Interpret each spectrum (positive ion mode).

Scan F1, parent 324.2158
84.0833[2];
86.0984[7];
88.1114[7] "C5H14N+";
101.0606[2];
115.0750[3] "C6H11O2+";
149.0239[40] "C8H5O3+";
195.1204[2];
198.1326[4];
205.0863[16];
222.1219[2];
223.1037[11];
223.1374[3];
224.1015[4];
241.1658[8];
264.0269[2];
264.1691[10];
279.1575[45] "C16H23O4+ (C2H7N lost)";
279.1857[4];
280.2326[2];
282.1814[5] "C16H26O4+•";
282.1959[2];
289.1833[4];
307.2493[4];
324.2142[100] "C18H30NO4+ (precursor)"
Best ion formula, uncertain: C18H30NO4+. A better scan would help confirm this. Confidence 0.84. Observed at 8.9 min.
Ranked candidates for C18H26O4 [M+NH4]+: Dipentyl phthalate, CCCCCOC(=O)c1ccccc1C(=O)OCCCCC, p=0.07; 1-O-butyl 4-O-hexyl benzene-1,4-dicarboxylate, CCCCCCOC(=O)c1ccc(C(=O)OCCCC)cc1, p=0.03; something else, p=0.90

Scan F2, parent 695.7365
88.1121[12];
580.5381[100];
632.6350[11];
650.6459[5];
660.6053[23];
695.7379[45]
Reads as inorganic or metal-containing ion. Confidence 0.80. Observed at 8.9 min.

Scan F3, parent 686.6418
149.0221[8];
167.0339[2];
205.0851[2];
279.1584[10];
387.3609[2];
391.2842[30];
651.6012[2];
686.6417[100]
The ion is C43H85NNaO3+. Another ion of the same compound would help confirm this. Observed at 9.1 min.

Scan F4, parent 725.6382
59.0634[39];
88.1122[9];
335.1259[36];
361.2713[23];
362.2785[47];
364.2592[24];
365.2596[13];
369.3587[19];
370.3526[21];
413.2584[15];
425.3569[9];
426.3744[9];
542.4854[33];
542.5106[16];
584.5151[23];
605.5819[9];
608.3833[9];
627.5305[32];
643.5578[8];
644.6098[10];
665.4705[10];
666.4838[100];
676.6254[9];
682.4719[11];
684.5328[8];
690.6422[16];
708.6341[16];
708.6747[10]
Best ion formula, uncertain: C43H85N2O6+. Another ion of the same compound would help confirm this. Observed at 9.1 min.

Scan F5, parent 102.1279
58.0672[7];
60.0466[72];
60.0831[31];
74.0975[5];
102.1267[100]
Best ion formula, uncertain: C6H16N+. Observed at 9.1 min.

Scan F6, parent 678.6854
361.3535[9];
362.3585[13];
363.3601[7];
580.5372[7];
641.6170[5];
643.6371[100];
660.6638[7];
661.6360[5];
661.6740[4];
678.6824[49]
Reads as inorganic or metal-containing ion. A better scan would help confirm this. Confidence 0.78. Observed at 9.2 min.

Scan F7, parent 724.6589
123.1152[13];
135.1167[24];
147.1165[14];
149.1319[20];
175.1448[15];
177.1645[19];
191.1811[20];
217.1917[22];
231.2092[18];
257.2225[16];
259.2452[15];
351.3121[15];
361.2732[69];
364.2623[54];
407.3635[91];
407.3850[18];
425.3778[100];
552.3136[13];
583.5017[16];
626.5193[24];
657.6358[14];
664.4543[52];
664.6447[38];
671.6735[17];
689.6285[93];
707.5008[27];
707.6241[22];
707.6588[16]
Best ion formula, uncertain: C48H86NO3+. A better scan would help confirm this. Observed at 9.2 min.

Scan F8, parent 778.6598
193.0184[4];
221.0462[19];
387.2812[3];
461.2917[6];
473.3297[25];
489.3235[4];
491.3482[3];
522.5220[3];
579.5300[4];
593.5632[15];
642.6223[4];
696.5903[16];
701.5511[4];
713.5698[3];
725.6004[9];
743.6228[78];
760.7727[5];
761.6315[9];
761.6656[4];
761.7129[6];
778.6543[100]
Precursor loses NH3 to 761.6315, H2O + NH3 to 743.6228. Observed at 9.2 min.

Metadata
Source: Mus musculus
Study design: Macrophages from wild type and RAGE knockout mice were left untreated or exposed to BSA control, palmitate plus oleate, or conditioned media from adipocytes treated with BSA or palmitate plus oleate. The study examines how fatty acids and genotype affect macrophage lipid levels, with 4 replicates per group.
This injection: method: QTOF positive mode; material: macrophages; treatment: palmitate + oleate; genotype: wild type
Study: Metabolomics Workbench ST000684 - GNPS - Effect of fatty acids on macrophage (wild type versus knockout) lipid levels
MassIVE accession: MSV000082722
